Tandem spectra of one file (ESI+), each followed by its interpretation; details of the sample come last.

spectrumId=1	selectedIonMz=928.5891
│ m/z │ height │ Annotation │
│ 651.5349 │ 999 │  │
│ 911.5644 │ 166 │ C49H84O13P+ (loss of NH3) │
│ 928.5892 │ 168 │ C49H87NO13P+ precursor │
Annotation: Tentatively the lipid PI 40:6 (C49H83O13P, [M+NH4]+). RT 5.8 min.

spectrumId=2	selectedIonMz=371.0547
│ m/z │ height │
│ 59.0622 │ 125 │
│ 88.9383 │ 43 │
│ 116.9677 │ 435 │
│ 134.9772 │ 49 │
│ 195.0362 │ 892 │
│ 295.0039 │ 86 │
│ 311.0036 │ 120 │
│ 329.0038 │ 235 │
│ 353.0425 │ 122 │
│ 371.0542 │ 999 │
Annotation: Likely metal adduct ion. A better scan would help confirm this. RT 5.2 min.

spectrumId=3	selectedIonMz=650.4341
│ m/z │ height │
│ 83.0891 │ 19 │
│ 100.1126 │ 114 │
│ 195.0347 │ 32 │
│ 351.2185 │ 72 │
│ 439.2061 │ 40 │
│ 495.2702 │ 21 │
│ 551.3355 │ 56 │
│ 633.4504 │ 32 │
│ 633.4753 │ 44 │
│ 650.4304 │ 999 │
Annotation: Formula candidates: C31H66NNaO9P+ (score 0.10, explains 77%). Low-mass fragments fit 100.1126 C6H14N+. RT 5.8 min.

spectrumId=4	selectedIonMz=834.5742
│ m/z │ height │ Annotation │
│ 262.2516 │ 162 │ C18H32N+ │
│ 556.5475 │ 102 │  │
│ 574.5561 │ 298 │ C38H72NO2+ │
│ 649.5188 │ 470 │  │
│ 736.6092 │ 999 │ C44H82NO7+ (loss of H2O4S) │
│ 754.6181 │ 368 │ C44H84NO8+ (loss of SO3) │
│ 834.5782 │ 891 │ C44H84NO11S+ precursor │
Annotation: Likely the lipid SHexCer 38:2;O2 (C44H83NO11S, [M+H]+). RT 5.8 min.

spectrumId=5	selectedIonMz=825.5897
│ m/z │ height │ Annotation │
│ 264.2692 │ 133 │ C18H34N+ │
│ 411.0502 │ 45 │  │
│ 530.5289 │ 84 │ C36H68NO+ │
│ 548.5389 │ 235 │ C36H70NO2+ │
│ 710.5898 │ 999 │  │
│ 728.6058 │ 308 │ C42H82NO8+ (loss of H3NO3S) │
│ 808.5547 │ 591 │ C42H82NO11S+ (loss of NH3) │
Annotation: Ion formula C42H85N2O11S+; adduct and structure open. Class: Sphingolipids. RT 5.6 min.

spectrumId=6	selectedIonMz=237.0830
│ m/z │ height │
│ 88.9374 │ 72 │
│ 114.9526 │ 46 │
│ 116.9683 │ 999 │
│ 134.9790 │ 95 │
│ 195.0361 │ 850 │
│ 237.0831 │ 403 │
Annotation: Probably not a sample metabolite as such: calcium adduct ion, CaC8H21O3S+. RT 5.6 min.

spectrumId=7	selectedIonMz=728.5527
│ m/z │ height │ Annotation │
│ 184.0750 │ 289 │  │
│ 308.2956 │ 999 │ C20H38NO+ │
│ 339.2844 │ 65 │  │
│ 390.2719 │ 66 │  │
│ 499.4073 │ 41 │  │
Annotation: C41H79NO7P+; most likely C41H78NO7P as [M+H]+. No structure assigned. RT 5.9 min.
Chance of each structure for C41H78NO7P [M+H]+: CCCCCC=CCC=CCCCCCCCCOCC(O)COP(=O)(O)OCCNC(=O)CCCCCCCCCC=CCCCCCC: 10%; other: 90%

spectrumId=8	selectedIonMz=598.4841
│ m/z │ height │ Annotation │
│ 76.0243 │ 69 │  │
│ 122.0264 │ 214 │ C3H8NO2S+ │
│ 239.2369 │ 38 │ C16H31O+ │
│ 314.2513 │ 125 │  │
│ 342.2466 │ 582 │ C19H36NO2S+ │
│ 360.2564 │ 709 │ C19H38NO3S+ │
│ 360.2973 │ 35 │  │
│ 563.4711 │ 49 │  │
│ 598.4828 │ 999 │ C35H68NO4S+ precursor │
Annotation: Tentative composition C35H68NO4S+. RT 5.8 min.
Chance of each structure for C35H67NO4S [M+H]+: 2-[di(hexadecanoyl)amino]-3-sulfanylpropanoic acid, CCCCCCCCCCCCCCCC(=O)N(C(=O)CCCCCCCCCCCCCCC)C(CS)C(=O)O: 24%; 2-(hexadecanoylamino)-3-hexadecanoylsulfanylpropanoic acid, CCCCCCCCCCCCCCCC(=O)NC(CSC(=O)CCCCCCCCCCCCCCC)C(=O)O: 13%; other: 63%

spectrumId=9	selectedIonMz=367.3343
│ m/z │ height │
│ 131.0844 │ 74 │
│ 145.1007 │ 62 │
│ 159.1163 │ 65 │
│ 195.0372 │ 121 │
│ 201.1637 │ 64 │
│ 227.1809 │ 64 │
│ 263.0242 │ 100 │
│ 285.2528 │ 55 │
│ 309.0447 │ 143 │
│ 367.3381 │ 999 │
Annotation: Tentative composition C27H43+. A better scan would help confirm this. RT 5.7 min.

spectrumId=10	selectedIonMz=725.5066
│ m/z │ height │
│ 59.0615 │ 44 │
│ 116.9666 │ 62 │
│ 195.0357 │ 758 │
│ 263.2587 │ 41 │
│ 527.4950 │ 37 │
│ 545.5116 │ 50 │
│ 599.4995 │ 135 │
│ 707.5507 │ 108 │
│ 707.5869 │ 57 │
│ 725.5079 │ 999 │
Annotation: Tentative composition C41H74O8P+. A better scan would help confirm this. RT 5.8 min.
Chance of each structure for C41H73O8P [M+H]+: CCCCCC=CCC=CCC=CCC=CCCCC(=O)OC(COC(=O)CCCCCCCCCCCCCCC)COP(=O)(O)OCC: 29%; CCCCCC=CCC=CCCCCCCCC(=O)OCC(COP(=O)(O)OCC)OC(=O)CCCCCCCC=CCC=CCCCCC: 7%; other: 64%

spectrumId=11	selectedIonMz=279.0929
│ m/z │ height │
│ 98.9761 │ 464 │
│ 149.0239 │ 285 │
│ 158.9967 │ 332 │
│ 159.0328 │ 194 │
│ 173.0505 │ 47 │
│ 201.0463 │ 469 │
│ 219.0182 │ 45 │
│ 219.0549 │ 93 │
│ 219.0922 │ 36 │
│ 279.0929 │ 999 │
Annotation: [M+H]+ of C18H15OP: Triphenylphosphine oxide, O=P(c1ccccc1)(c1ccccc1)c1ccccc1, or an isomer much like it. RT 5.2 min.

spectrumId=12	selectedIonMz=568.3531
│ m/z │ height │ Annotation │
│ 327.0798 │ 94 │ C18H16O4P+ │
│ 383.1400 │ 200 │ C22H24O4P+ │
│ 439.2032 │ 556 │ C26H32O4P+ │
│ 495.2664 │ 446 │ C30H40O4P+ (loss of C4H11N) │
│ 551.3300 │ 999 │ C34H48O4P+ (loss of NH3) │
│ 568.3556 │ 119 │ C34H51NO4P+ precursor │
Annotation: C34H51NO4P+; most likely C34H47O4P as [M+NH4]+. No structure assigned. RT 5.7 min.
Chance of each structure for C34H47O4P [M+NH4]+: bis(2,4-ditert-butylphenyl) phenyl phosphate, CC(C)(C)c1ccc(OP(=O)(Oc2ccccc2)Oc2ccc(C(C)(C)C)cc2C(C)(C)C)c(C(C)(C)C)c1: 22%; CC(C)(C)c1ccc(OP(=O)(Oc2ccc(C(C)(C)C)cc2)Oc2ccc(C(C)(C)C)cc2C(C)(C)C)cc1 (in silico): 12%; other: 66%

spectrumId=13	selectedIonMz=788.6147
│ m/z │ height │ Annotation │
│ 184.0740 │ 167 │ C5H15NO4P+ │
│ 603.5322 │ 187 │ C39H71O4+ │
│ 770.6392 │ 11 │  │
│ 788.6141 │ 999 │ C44H87NO8P+ precursor │
Annotation: C44H87NO8P+; most likely C44H86NO8P as [M+H]+. No structure assigned. Class: Glycerophospholipids. RT 5.2 min.

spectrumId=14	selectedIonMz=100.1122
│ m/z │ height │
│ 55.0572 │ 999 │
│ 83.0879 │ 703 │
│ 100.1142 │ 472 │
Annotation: Ion formula C6H14N+; adduct and structure open. A better scan would help confirm this. RT 5.6 min.

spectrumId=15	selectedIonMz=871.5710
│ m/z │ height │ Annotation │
│ 611.5404 │ 999 │ C41H71O3+ │
│ 677.5072 │ 41 │  │
│ 737.6077 │ 64 │  │
│ 837.5842 │ 94 │  │
Annotation: Likely the lipid PI O-38:5 (C47H83O12P, [M+H]+). RT 5.7 min.

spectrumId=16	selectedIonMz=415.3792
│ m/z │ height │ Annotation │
│ 57.0726 │ 66 │  │
│ 81.0721 │ 68 │  │
│ 95.0869 │ 53 │ C7H11+ │
│ 109.1026 │ 47 │ C8H13+ │
│ 293.0128 │ 54 │  │
│ 303.0799 │ 157 │  │
│ 323.3311 │ 167 │ C22H43O+ (loss of C3H8O3) │
│ 341.3442 │ 78 │ C22H45O2+ (loss of C3H6O2) │
│ 397.3656 │ 999 │ C25H49O3+ (loss of H2O) │
│ 415.3750 │ 288 │ C25H51O4+ precursor │
Annotation: Tentatively the lipid MG 22:0 (C25H50O4, [M+H]+). RT 5.6 min.

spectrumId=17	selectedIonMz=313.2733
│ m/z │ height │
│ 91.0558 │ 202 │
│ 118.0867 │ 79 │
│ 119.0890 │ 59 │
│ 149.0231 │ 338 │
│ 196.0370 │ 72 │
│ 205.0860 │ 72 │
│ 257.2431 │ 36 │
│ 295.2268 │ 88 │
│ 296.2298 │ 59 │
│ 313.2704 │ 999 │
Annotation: Not annotated. RT 5.7 min.

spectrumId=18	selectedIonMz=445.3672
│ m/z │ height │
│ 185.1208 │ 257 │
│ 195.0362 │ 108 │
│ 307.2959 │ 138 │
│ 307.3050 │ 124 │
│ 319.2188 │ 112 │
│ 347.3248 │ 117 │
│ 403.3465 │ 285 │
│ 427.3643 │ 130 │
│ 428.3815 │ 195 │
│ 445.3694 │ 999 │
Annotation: Ion formula C29H49O3+; adduct and structure open. A better scan would help confirm this. RT 5.7 min.

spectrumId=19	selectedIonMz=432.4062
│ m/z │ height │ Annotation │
│ 323.3297 │ 171 │ C22H43O+ │
│ 341.3417 │ 56 │ C22H45O2+ (loss of C3H9NO2) │
│ 397.3682 │ 999 │ C25H49O3+ (loss of H2O + NH3) │
│ 415.3778 │ 606 │ C25H51O4+ (loss of NH3) │
│ 432.4014 │ 165 │ C25H54NO4+ precursor │
Annotation: Tentatively the lipid MG 22:0 (C25H50O4, [M+NH4]+). RT 5.6 min.

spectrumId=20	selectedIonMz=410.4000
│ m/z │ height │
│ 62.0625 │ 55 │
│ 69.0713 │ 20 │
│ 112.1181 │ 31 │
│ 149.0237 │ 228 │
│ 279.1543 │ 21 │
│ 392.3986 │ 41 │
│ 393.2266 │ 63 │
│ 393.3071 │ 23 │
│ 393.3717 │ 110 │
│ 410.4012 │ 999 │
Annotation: Tentative composition C26H52NO2+. RT 5.3 min.

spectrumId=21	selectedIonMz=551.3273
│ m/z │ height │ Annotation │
│ 195.0345 │ 53 │  │
│ 327.0821 │ 209 │  │
│ 383.1389 │ 329 │ C22H24O4P+ │
│ 439.2013 │ 969 │ C26H32O4P+ │
│ 495.2651 │ 641 │ C30H40O4P+ (loss of C4H8) │
│ 495.3148 │ 82 │  │
│ 549.5702 │ 39 │  │
│ 551.3271 │ 999 │ C34H48O4P+ precursor │
Annotation: Tentatively bis(2,4-ditert-butylphenyl) phenyl phosphate, CC(C)(C)c1ccc(OP(=O)(Oc2ccccc2)Oc2ccc(C(C)(C)C)cc2C(C)(C)C)c(C(C)(C)C)c1 (C34H47O4P, [M+H]+). Class: Organic phosphoric acids and derivatives. RT 5.7 min.
Chance of each structure for C34H47O4P [M+H]+: bis(2,4-ditert-butylphenyl) phenyl phosphate, CC(C)(C)c1ccc(OP(=O)(Oc2ccccc2)Oc2ccc(C(C)(C)C)cc2C(C)(C)C)c(C(C)(C)C)c1: 55%; other: 45%

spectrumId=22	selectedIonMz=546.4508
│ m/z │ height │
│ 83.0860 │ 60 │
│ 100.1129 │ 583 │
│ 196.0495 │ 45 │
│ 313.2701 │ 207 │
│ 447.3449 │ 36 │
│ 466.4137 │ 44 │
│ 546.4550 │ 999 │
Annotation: Low-mass fragments fit 100.1129 C6H14N+, 83.0860 C6H11+. RT 5.7 min.

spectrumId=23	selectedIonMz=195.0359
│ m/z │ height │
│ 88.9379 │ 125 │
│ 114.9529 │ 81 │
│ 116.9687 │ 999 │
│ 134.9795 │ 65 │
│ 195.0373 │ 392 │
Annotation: Likely inorganic or metal-containing ion. RT 5.4 min.

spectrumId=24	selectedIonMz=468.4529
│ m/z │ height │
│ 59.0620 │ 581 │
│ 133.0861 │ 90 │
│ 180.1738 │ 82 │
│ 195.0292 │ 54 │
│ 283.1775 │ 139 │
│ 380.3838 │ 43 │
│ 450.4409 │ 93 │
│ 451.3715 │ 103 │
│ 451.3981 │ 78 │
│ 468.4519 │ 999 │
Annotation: Formula candidates: C28H58N3O2+ (score 0.46, explains 40%). Low-mass fragments fit 59.0620 C2H7N2+. RT 5.3 min.

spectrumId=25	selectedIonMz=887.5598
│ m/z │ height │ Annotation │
│ 341.3056 │ 75 │ C21H41O3+ │
│ 603.5328 │ 147 │  │
│ 627.5340 │ 999 │ C41H71O4+ │
│ 693.5257 │ 90 │  │
│ 740.4616 │ 55 │  │
│ 788.5461 │ 77 │  │
│ 789.6380 │ 62 │  │
│ 827.4922 │ 64 │  │
│ 887.5608 │ 325 │ C47H84O13P+ precursor │
Annotation: Tentatively the lipid PI 38:4 (C47H83O13P, [M+H]+). RT 5.9 min.

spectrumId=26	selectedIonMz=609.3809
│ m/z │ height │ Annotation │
│ 59.0619 │ 150 │ C2H7N2+ │
│ 104.1066 │ 10 │ C5H14NO+ │
│ 184.0728 │ 72 │ C5H15NO4P+ │
│ 185.0783 │ 23 │  │
│ 195.0353 │ 22 │  │
│ 415.2050 │ 19 │ C24H32O4P+ │
│ 471.3805 │ 12 │  │
│ 591.4577 │ 62 │  │
│ 607.5182 │ 13 │  │
│ 609.3828 │ 999 │ C36H54N2O4P+ precursor │
Annotation: Tentative composition C36H54N2O4P+. This ion alone may not settle the call. RT 5.7 min.

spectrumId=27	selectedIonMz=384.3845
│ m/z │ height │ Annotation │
│ 62.0627 │ 70 │  │
│ 175.1344 │ 13 │  │
│ 197.1332 │ 11 │  │
│ 285.0322 │ 29 │  │
│ 310.3110 │ 24 │ C20H40NO+ (loss of C4H10O) │
│ 349.3105 │ 15 │  │
│ 366.3236 │ 20 │  │
│ 366.3769 │ 78 │ C24H48NO+ (loss of H2O) │
│ 367.3606 │ 174 │ C24H47O2+ (loss of NH3) │
│ 384.3840 │ 999 │ C24H50NO2+ precursor │
Annotation: [M+H]+ of C24H49NO2; a weak lead is NAE 22:0, CCCCCCCCCCCCCCCCCCCCCC(=O)NCCO or something close to it. RT 5.3 min.
Chance of each structure for C24H49NO2 [M+H]+: NAE 22:0, CCCCCCCCCCCCCCCCCCCCCC(=O)NCCO: 67%; other: 33%

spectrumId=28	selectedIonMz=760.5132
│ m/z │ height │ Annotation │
│ 184.0729 │ 103 │ C5H15NO4P+ │
│ 575.5013 │ 999 │  │
│ 760.5114 │ 411 │ C40H75NO10P+ precursor │
Annotation: Likely the lipid PS 34:2 (C40H74NO10P, [M+H]+). RT 5.3 min.

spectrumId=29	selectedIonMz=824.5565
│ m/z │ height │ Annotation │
│ 264.2703 │ 91 │ C18H34N+ │
│ 455.1832 │ 119 │  │
│ 457.2108 │ 62 │ C19H37O10S+ │
│ 546.5246 │ 252 │ C36H68NO2+ │
│ 564.5294 │ 242 │  │
│ 630.4488 │ 120 │ C30H64NO12+ │
│ 639.5277 │ 154 │  │
│ 726.5858 │ 999 │ C42H80NO8+ (loss of H2O4S) │
│ 737.4454 │ 335 │ C37H69O12S+ (loss of C5H13N) │
│ 744.5945 │ 246 │ C42H82NO9+ (loss of SO3) │
Annotation: C42H82NO12S+; most likely C42H81NO12S as [M+H]+. No structure assigned. RT 5.5 min.

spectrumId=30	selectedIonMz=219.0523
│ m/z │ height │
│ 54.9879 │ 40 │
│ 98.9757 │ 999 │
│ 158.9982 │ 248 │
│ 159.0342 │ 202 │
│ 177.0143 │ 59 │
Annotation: Likely metal adduct ion. RT 5.7 min.

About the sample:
Source: Mus musculus
This injection: treatment: control diet; genotype: ob/+ heterozygote; time: 36 weeks of age; method: QTOF positive mode; material: sciatic nerve; strain: BTBR
Dataset: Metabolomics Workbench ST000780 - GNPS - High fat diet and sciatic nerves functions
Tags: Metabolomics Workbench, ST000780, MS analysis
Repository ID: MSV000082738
